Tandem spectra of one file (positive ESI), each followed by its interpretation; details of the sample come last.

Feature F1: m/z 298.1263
{"peakList": {"298.1273": [19, "C14H20NO6+ precursor"], "281.1143": 12, "280.1162": [100, "C14H18NO5+ loss of H2O"], "280.0748": 10, "268.9375": 8, "262.1064": [31, "C14H16NO4+ loss of 2 H2O"], "235.1228": 8, "234.1083": 50, "216.1003": [26, "C13H14NO2+ loss of CH6O4"], "211.0744": 8, "204.0981": 7, "199.0747": [7, "C13H11O2+ loss of CH9NO4"], "198.0931": 11, "182.0760": 7, "181.0622": 6, "179.1162": 9, "166.0895": 7, "166.0548": 5, "162.0907": [8, "C10H12NO+ loss of C4H8O5"], "155.0876": 6, "148.0726": 7, "144.0824": 11, "137.0644": 7, "133.0468": 8, "132.0718": 7, "120.0811": [27, "C8H10N+ loss of C6H10O6"], "119.0698": [5, "C5H11O3+ loss of C9H9NO3"], "105.0677": 5}}
ID: The ion is C14H20NO6+. A better scan would help confirm this. Estimated probability 0.93. Retention 0.8 min.

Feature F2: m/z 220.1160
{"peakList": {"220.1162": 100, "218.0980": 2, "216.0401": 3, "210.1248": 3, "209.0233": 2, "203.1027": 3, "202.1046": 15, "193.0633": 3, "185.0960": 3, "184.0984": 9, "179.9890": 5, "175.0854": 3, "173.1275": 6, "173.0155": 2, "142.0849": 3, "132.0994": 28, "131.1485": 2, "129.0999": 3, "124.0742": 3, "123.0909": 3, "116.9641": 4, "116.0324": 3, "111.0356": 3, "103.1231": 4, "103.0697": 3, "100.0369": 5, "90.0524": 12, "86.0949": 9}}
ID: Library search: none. No confident formula. Neutral losses: H2O to 202.1046. Low-mass fragments fit 123.0909 C7H11N2+. Retention 0.8 min.

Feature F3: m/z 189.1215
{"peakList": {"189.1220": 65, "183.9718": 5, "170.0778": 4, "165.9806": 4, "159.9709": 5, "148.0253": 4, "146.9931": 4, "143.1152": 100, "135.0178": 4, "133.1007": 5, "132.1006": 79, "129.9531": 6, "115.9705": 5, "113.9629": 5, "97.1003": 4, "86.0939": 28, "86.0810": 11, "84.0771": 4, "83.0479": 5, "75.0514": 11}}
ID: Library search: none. No confident formula. Neutral losses: CH2O2 to 143.1152. Retention 0.9 min.

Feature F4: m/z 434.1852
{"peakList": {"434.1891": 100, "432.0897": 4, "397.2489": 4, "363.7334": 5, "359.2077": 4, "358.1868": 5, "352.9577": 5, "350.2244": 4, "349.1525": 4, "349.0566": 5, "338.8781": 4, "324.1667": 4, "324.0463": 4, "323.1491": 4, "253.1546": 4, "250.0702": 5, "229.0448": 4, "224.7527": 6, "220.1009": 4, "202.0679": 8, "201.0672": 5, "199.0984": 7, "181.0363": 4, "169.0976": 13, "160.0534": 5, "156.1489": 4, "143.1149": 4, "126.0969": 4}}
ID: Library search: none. No confident formula. Low-mass fragments fit 156.1489 C8H18N3+. Retention 0.6 min.

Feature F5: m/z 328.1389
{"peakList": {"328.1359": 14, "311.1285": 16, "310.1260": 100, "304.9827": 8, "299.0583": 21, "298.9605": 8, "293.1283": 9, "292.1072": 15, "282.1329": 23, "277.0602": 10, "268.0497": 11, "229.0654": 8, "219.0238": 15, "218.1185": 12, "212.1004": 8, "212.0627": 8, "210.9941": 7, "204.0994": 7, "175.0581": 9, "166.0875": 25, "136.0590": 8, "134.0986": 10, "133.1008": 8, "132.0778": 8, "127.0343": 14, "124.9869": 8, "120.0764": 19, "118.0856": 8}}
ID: Ion formula probably C15H22NO7+. Retention 0.7 min.

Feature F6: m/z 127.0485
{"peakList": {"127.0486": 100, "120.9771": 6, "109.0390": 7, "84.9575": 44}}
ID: Likely inorganic or metal-containing ion. A better scan would help confirm this. Estimated probability 0.64. Retention 0.7 min.

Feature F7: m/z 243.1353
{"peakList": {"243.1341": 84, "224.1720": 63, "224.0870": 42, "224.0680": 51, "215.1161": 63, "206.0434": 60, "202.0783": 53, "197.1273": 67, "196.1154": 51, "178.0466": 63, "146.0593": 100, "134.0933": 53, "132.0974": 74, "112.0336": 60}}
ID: Ion formula probably C11H19N2O4+. A better scan would help confirm this. Retention 0.8 min.

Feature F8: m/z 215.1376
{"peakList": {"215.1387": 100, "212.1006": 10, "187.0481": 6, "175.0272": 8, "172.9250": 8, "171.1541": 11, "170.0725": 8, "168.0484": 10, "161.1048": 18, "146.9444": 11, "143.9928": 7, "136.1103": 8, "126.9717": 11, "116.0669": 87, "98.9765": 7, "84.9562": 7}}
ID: The ion is C10H19N2O3+. A better scan would help confirm this. Retention 0.7 min.

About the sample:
Source: Homo sapiens
Acquired on: maXis
Study design: Untargeted LC-MS/MS metabolomics of fecal swab samples from a large citizen-science human gut cohort.
Preparation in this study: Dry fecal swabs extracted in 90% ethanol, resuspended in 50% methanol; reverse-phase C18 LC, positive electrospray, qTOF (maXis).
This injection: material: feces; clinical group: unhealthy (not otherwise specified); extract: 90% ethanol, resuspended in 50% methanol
Study: AmericanGut3K dataset
